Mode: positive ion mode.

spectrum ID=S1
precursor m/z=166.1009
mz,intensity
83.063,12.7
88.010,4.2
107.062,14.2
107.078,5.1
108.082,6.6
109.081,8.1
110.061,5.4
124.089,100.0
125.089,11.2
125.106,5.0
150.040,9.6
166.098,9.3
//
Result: Mass differences fit C2H2O to 124.089. Formula: undetermined. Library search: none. Observed at 594 s.

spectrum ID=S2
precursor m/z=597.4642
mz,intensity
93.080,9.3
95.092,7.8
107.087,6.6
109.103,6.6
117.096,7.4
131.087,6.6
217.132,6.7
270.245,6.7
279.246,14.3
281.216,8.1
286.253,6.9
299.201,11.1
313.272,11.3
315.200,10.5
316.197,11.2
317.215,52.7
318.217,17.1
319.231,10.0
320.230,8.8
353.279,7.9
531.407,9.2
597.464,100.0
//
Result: Fragments with one fitting formula: 107.087 C8H11+. Formula: undetermined. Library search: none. Observed at 597 s.

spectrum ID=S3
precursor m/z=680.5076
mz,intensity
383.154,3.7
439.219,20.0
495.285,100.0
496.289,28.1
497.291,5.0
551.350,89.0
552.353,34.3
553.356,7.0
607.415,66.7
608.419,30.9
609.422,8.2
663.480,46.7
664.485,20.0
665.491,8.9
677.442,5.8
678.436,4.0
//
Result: Mass differences fit NH3 to 663.480. Candidate ion formulas, none certain: C39H70NO8+ (88% of fragment height). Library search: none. Observed at 657 s.

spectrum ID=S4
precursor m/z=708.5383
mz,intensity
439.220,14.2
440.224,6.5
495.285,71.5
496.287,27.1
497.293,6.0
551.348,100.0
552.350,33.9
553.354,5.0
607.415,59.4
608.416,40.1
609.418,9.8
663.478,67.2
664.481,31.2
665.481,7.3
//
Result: Mass differences fit C2H7N to 663.478. Candidate ion formulas, none certain: C41H74NO8+ (90% of fragment height); C48H70NO3+ (88% of fragment height). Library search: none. Observed at 658 s.

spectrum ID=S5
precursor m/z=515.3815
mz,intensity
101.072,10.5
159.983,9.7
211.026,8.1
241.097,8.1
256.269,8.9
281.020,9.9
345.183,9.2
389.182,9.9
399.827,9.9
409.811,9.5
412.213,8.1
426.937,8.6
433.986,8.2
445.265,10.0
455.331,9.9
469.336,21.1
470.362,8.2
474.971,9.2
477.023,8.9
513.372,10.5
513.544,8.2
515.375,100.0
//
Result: Mass differences fit CH3NO to 470.362, C2H6O to 469.336. Fragments with one fitting formula: 101.072 C4H9N2O+. Formula: undetermined. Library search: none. Observed at 723 s.

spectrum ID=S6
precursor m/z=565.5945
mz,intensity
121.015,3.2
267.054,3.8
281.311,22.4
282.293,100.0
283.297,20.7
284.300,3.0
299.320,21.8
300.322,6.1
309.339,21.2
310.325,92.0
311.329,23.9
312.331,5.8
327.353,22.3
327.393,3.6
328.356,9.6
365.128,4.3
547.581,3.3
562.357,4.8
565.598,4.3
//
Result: Candidate ion formulas, none certain: C38H77O2+ (43% of fragment height). The first would be C38H76O2 as [M+H]+. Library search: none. Observed at 727 s.

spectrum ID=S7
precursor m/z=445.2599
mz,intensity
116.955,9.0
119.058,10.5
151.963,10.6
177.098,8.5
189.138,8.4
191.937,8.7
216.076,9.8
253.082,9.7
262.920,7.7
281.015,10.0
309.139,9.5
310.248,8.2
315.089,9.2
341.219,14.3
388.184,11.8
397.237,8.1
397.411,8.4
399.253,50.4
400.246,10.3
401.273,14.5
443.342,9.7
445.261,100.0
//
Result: Mass differences fit CO2 to 401.273, CH2O2 to 399.253. Formula: undetermined. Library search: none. Observed at 737 s.

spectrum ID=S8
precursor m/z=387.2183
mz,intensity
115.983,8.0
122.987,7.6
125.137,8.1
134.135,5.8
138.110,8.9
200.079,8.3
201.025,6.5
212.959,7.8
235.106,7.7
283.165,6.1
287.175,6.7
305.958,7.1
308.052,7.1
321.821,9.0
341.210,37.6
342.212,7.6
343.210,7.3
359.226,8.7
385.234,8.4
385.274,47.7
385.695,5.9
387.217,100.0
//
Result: Mass differences fit CO to 359.226, CH2O2 to 341.210. Formula: undetermined. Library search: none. Observed at 769 s.

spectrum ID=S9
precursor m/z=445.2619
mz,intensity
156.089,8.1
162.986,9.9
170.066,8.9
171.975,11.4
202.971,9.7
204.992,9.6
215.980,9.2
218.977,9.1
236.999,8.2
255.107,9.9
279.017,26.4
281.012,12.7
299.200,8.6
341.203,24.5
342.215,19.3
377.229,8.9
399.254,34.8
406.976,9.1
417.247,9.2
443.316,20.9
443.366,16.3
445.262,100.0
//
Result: Mass differences fit CH2O2 to 399.254, C6H10O4 to 299.200. Formula: undetermined. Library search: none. Observed at 801 s.

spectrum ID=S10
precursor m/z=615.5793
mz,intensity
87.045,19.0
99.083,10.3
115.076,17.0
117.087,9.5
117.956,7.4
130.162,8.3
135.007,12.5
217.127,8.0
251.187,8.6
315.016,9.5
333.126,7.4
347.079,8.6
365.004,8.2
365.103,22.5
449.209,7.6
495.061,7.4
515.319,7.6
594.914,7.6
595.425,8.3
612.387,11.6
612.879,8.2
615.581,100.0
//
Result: The ion is C38H76N2NaO2+. Another ion of the same compound would help confirm this. Observed at 814 s.

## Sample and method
Sample origin: Homo sapiens
Mass spectrometer: maXis
Preparation in this study: Breast milk extracted with methanol or ethanol at 50% or 80%; C18 RP-UHPLC on Bruker maXis Impact, positive-mode LC-MS/MS.
Extract: 80% methanol
Method: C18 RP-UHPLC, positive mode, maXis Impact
Material: breast milk
Data set: Breast Milk metabolomics - Solvent Screen - take 2
Tags: human samples, breast milk
